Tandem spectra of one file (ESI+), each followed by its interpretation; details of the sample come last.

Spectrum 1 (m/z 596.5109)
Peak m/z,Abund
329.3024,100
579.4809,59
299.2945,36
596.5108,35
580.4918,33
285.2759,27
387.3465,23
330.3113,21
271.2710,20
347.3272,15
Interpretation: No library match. Tentative formulas, best first: C38H66N3O2+ (score 0.12, explains 80%). Precursor loses NH3 to 579.4809. Elutes at 34.5 min.

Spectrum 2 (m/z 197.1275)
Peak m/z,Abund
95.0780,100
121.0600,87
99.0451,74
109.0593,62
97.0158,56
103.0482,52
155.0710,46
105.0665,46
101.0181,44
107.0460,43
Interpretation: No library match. Formula: undetermined. Fragments with one fitting formula: 103.0482 C3H7N2O2+. Elutes at 40.4 min.

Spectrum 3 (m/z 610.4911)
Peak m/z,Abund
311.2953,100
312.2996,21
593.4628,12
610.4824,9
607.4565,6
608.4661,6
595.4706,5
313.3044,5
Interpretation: [M+NH4]+ of C32H64O9; a weak lead is CCCCCCCCCCCCCCCCCC(=O)OCCOCCOCCOCCOCCOCCOCCO or something close to it. Class: Fatty Acyls. Elutes at 33.4 min.
Chance of each structure for C32H64O9 [M+NH4]+: CCCCCCCCCCCCCCCCCC(=O)OCCOCCOCCOCCOCCOCCOCCO, p=0.56; not listed, p=0.44
Peaks: 311.2953: C20H39O2+; 593.4628: C32H65O9+ (NH3 lost); 610.4824: C32H68NO9+ (precursor)

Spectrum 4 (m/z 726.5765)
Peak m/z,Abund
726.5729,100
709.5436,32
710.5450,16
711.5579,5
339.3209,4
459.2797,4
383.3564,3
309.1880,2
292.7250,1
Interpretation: Best ion formula, uncertain: C38H80NO11+. Elutes at 33.0 min.
Peaks: 309.1880: C14H29O7+; 339.3209: C22H43O2+; 459.2797: C20H43O11+; 709.5436: C38H77O11+ (NH3 lost); 726.5729: C38H80NO11+ (precursor)

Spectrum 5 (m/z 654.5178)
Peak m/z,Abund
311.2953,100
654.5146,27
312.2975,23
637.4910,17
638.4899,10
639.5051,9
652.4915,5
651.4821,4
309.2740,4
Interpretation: [M+NH4]+ of C34H68O10; a weak lead is CCCCCCCCCCCCCCCCCC(=O)OCCOCCOCCOCCOCCOCCOCCOCCO or something close to it. Class: Fatty Acyls. Elutes at 33.3 min.
Chance of each structure for C34H68O10 [M+NH4]+: CCCCCCCCCCCCCCCCCC(=O)OCCOCCOCCOCCOCCOCCOCCOCCO, p=0.69; not listed, p=0.31
Peaks: 309.2740: C20H37O2+; 311.2953: C20H39O2+; 637.4910: C34H69O10+ (NH3 lost); 654.5146: C34H72NO10+ (precursor)

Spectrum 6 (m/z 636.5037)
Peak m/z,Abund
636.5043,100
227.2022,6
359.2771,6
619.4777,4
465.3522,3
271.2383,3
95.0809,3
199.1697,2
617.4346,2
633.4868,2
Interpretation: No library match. Formula: undetermined. Precursor loses NH3 to 619.4777. Elutes at 34.9 min.

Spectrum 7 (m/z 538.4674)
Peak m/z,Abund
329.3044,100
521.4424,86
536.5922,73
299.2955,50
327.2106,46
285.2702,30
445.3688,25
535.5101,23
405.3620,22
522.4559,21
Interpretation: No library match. Formula: undetermined. Precursor loses NH3 to 521.4424. Elutes at 33.7 min.

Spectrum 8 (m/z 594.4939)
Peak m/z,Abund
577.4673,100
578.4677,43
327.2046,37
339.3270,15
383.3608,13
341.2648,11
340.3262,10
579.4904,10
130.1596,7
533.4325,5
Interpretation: [M+NH4]+ of C32H64O8; a weak lead is CCCCCCCCC=CCCCCCCCCOCCOCCOCCOCCOCCOCCOCCO or something close to it. Elutes at 33.2 min.
Chance of each structure for C32H64O8 [M+NH4]+: CCCCCCCCC=CCCCCCCCCOCCOCCOCCOCCOCCOCCOCCO, p=0.52; not listed, p=0.48
Peaks: 533.4325: C30H61O7+ (C2H7NO lost); 577.4673: C32H65O8+ (NH3 lost)

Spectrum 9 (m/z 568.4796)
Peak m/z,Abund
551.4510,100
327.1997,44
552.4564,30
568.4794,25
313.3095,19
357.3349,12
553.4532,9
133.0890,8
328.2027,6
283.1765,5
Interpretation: [M+NH4]+ of C30H62O8; a weak lead is CCCCCCCCCCCCCCCCOCCOCCOCCOCCOCCOCCOCCO or something close to it. Class: Organooxygen compounds. Elutes at 33.0 min.
Chance of each structure for C30H62O8 [M+NH4]+: CCCCCCCCCCCCCCCCOCCOCCOCCOCCOCCOCCOCCO, p=0.52; CCCCCCCCC(CCCCCC)COCCOCCOCCOCCOCCOCCOCCO, p=0.04; not listed, p=0.44
Peaks: 327.1997: C14H31O8+; 551.4510: C30H63O8+ (NH3 lost); 568.4794: C30H66NO8+ (precursor)

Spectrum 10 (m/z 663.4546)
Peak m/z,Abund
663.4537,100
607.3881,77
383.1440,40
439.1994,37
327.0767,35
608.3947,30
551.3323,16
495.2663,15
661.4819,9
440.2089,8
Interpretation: [M+H]+ of C42H63O4P; a weak lead is Tris(2,4-di-tert-butylphenyl)phosphate, CC(C)(C)c1ccc(OP(=O)(Oc2ccc(C(C)(C)C)cc2C(C)(C)C)Oc2ccc(C(C)(C)C)cc2C(C)(C)C)c(C(C)(C)C)c1 or something close to it. Class: Organic phosphoric acids and derivatives. Elutes at 34.0 min.
Chance of each structure for C42H63O4P [M+H]+: Tris(2,4-di-tert-butylphenyl)phosphate, CC(C)(C)c1ccc(OP(=O)(Oc2ccc(C(C)(C)C)cc2C(C)(C)C)Oc2ccc(C(C)(C)C)cc2C(C)(C)C)c(C(C)(C)C)c1, p=0.37; tris(3,5-ditert-butylphenyl) phosphate, CC(C)(C)c1cc(OP(=O)(Oc2cc(C(C)(C)C)cc(C(C)(C)C)c2)Oc2cc(C(C)(C)C)cc(C(C)(C)C)c2)cc(C(C)(C)C)c1, p=0.03; CC(C)(C)c1ccc(OP(=O)(Oc2ccccc2)Oc2ccc(C(C)(C)C)c(C(C)(C)C)c2C(C)(C)C)c(C(C)(C)C)c1C(C)(C)C (in silico), p=0.03; not listed, p=0.57
Peaks: 439.1994: C26H32O4P+; 495.2663: C30H40O4P+; 551.3323: C34H48O4P+; 607.3881: C38H56O4P+ (C4H8 lost); 663.4537: C42H64O4P+ (precursor)

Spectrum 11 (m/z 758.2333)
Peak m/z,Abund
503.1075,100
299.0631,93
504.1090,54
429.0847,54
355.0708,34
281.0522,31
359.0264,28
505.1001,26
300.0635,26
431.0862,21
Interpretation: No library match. Tentative formulas, best first: C36H40NO17+ (score 0.16, explains 100%). Elutes at 40.5 min.

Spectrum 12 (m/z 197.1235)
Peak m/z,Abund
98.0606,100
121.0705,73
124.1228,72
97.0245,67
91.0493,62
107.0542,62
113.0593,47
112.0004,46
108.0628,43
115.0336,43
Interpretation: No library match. Formula: undetermined. Elutes at 40.2 min.

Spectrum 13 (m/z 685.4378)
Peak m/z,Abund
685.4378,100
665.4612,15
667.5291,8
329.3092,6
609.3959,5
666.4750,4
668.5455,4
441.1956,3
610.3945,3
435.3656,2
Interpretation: Best ion formula, uncertain: C42H63NaO4P+. This ion alone may not settle the call. Elutes at 33.8 min.

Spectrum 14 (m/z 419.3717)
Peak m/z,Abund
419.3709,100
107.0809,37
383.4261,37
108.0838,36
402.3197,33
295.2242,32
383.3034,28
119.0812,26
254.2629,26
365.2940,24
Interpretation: Best ion formula, uncertain: C24H51O5+. This ion alone may not settle the call. Much of the strong signal is not assigned to this ion. Elutes at 33.1 min.

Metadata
Sample origin: Bacteria (unidentified marine isolate)
Instrument: micrOTOF-Q II
Preparation in this study: Cultures in A1 liquid medium extracted with ethyl acetate; reverse phase C18 LC-MS on micrOTOF-Q II, electrospray positive mode.
Study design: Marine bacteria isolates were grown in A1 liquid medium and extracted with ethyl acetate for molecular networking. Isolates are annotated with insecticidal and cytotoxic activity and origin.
Material: bacterial culture extract
Extract: ethyl acetate
Insecticidal activity class: C
Medium: A1 liquid medium
Method: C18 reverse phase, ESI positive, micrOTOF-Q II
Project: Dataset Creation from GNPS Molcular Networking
Keywords: Marine, Bacteria
